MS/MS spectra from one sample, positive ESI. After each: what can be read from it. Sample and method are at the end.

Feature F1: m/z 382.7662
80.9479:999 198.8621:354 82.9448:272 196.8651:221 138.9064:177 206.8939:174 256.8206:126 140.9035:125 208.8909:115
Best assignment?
Reads as inorganic or metal-containing ion. RT = 89 s

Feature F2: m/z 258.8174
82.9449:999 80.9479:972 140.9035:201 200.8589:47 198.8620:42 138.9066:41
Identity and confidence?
Reads as inorganic or metal-containing ion. RT = 89 s

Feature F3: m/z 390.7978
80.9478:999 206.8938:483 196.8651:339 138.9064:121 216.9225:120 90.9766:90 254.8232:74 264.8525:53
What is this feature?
Reads as inorganic or metal-containing ion. RT = 90 s

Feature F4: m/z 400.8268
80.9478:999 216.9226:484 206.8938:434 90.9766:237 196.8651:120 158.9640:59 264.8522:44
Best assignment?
Reads as inorganic or metal-containing ion. RT = 90 s

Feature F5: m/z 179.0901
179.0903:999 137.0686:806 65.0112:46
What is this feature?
Ion formula probably C6H12N4NaO+. RT = 91 s.
Assigned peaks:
- 179.0903 = C6H12N4NaO+ precursor
- 137.0686 = C5H10N2NaO+ loss of CH2N2

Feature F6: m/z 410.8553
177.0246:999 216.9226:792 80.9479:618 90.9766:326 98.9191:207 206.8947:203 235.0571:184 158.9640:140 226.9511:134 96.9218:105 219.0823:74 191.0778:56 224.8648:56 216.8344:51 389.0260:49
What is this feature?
Reads as inorganic or metal-containing ion. RT = 91 s

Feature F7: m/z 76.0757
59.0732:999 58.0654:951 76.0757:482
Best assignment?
[M+H]+ of C3H9NO: Trimethylamine N-oxide, C[N+](C)(C)[O-]. Class: Organonitrogen compounds. RT = 106 s.
Candidates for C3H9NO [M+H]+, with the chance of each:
- Trimethylamine N-oxide, C[N+](C)(C)[O-], p=90%
- something else, p=10%
Assigned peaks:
- 76.0757 = C3H10NO+ precursor
- 58.0654 = C3H8N+ loss of H2O

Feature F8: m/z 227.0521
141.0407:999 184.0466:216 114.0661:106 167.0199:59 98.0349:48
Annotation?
Ion formula probably C8H12NaO6+. Another ion of the same compound would help confirm this. RT = 110 s

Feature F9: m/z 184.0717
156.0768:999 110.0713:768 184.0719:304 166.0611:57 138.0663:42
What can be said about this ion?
Likely 2-formamido-3-(1H-imidazol-5-yl)propanoic acid, O=CNC(Cc1cnc[nH]1)C(=O)O (C7H9N3O3, [M+H]+). Class: Carboxylic acids and derivatives. RT = 113 s.
Candidates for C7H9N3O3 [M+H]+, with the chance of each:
- 2-formamido-3-(1H-imidazol-5-yl)propanoic acid, O=CNC(Cc1cnc[nH]1)C(=O)O, p=75%
- something else, p=25%
Assigned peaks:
- 184.0719 = C7H10N3O3+ precursor
- 166.0611 = C7H8N3O2+ loss of H2O
- 156.0768 = C6H10N3O2+ loss of CO
- 138.0663 = C6H8N3O+ loss of CH2O2
- 110.0713 = C5H8N3+ histidine immonium

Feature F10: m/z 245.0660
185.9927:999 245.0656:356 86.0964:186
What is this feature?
Ion formula probably C7H15N2NaO4P+. RT = 114 s.
Candidates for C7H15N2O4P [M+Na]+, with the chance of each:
- C[N+](C)(C)CCOP(=O)([O-])OCC#N (in silico), p=15%
- something else, p=85%
Assigned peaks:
- 245.0656 = C7H15N2NaO4P+ precursor
- 185.9927 = C4H6NNaO4P+ loss of C3H9N
- 86.0964 = C5H12N+ loss of C2H3NNaO4P

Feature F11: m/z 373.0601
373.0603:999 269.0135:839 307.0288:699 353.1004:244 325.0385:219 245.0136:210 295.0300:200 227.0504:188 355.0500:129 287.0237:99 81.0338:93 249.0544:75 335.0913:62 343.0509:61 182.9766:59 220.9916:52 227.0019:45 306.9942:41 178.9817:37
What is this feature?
Losses from the precursor: H2O to 355.0500. Small ions: 81.0338 C5H5O+. No confident formula. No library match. RT = 116 s

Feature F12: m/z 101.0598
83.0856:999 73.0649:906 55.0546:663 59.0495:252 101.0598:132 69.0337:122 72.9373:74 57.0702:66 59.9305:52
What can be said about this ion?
Likely formula C5H8O2 ([M+H]+, ion C5H9O2+). RT = 124 s.
Candidates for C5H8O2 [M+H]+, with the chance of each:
- Methyl methacrylate, C=C(C)C(=O)OC, p=26%
- Tiglic acid, CC=C(C)C(=O)O, p=5%
- something else, p=69%
Assigned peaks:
- 101.0598 = C5H9O2+ precursor
- 73.0649 = C4H9O+ loss of CO
- 69.0337 = C4H5O+ loss of CH4O
- 59.0495 = C3H7O+ loss of C2H2O
- 57.0702 = C4H9+ loss of CO2
- 55.0546 = C4H7+ loss of CH2O2

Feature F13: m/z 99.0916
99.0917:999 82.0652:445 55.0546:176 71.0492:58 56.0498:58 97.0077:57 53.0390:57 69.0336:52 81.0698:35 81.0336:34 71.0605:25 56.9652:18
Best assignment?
Likely formula C5H10N2 ([M+H]+, ion C5H11N2+). RT = 127 s.
Candidates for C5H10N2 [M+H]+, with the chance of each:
- 5-aminopentanenitrile, N#CCCCCN, p=20%
- something else, p=80%
Assigned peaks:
- 99.0917 = C5H11N2+ precursor
- 82.0652 = C5H8N+ loss of NH3
- 71.0605 = C3H7N2+ loss of C2H4
- 56.0498 = C3H6N+ loss of C2H5N
- 55.0546 = C4H7+ loss of CH4N2
- 53.0390 = C4H5+ loss of CH6N2

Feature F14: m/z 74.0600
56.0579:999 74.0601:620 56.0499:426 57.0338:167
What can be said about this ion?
Likely formula C3H7NO ([M+H]+, ion C3H8NO+). RT = 129 s

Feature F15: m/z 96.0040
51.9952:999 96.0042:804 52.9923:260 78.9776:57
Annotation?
Likely formula CH3ClN2O ([M+H]+, ion CH4ClN2O+). The selected precursor is its M+1 isotope peak. RT = 136 s

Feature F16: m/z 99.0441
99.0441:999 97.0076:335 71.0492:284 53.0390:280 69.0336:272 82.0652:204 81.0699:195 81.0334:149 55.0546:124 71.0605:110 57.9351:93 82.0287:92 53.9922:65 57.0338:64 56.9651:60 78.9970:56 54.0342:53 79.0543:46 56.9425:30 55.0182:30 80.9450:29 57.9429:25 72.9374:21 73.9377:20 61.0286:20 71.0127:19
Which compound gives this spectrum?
Composition C5H7O2+; not identified further. RT = 137 s

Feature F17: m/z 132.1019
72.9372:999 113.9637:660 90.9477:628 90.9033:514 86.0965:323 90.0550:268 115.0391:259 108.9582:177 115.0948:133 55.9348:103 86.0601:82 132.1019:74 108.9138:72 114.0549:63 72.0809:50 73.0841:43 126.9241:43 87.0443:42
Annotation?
Composition C6H14NO2+; not identified further. A better scan would help confirm this. Some main peaks are unassigned, so the spectrum may be mixed. RT = 139 s

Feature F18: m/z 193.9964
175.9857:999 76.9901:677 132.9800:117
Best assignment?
Losses from the precursor: H2O to 175.9857. Candidate ion formulas, none certain: C4H5ClN3O4+ 0.38. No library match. RT = 144 s

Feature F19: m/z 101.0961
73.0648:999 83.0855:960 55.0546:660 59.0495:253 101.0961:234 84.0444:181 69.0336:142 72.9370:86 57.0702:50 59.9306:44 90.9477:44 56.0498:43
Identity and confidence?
Likely formula C6H12O ([M+H]+, ion C6H13O+). RT = 145 s.
Assigned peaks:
- 101.0961 = C6H13O+ precursor
- 83.0855 = C6H11+ loss of H2O
- 73.0648 = C4H9O+ loss of C2H4
- 59.0495 = C3H7O+ loss of C3H6
- 57.0702 = C4H9+ loss of C2H4O
- 55.0546 = C4H7+ loss of C2H6O

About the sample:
Source: Homo sapiens
Preparation in this study: UHPLC-MS/MS on Vanquish with Q-Exactive Orbitrap, positive polarity, data-dependent MS2 with different intensity/exclusion settings (IE0, IE1, IE2); pooled reference materials.
This injection: material: serum (reference material SRM 971); method: LC-MS/MS positive, data-dependent MS2 setting IE0
Data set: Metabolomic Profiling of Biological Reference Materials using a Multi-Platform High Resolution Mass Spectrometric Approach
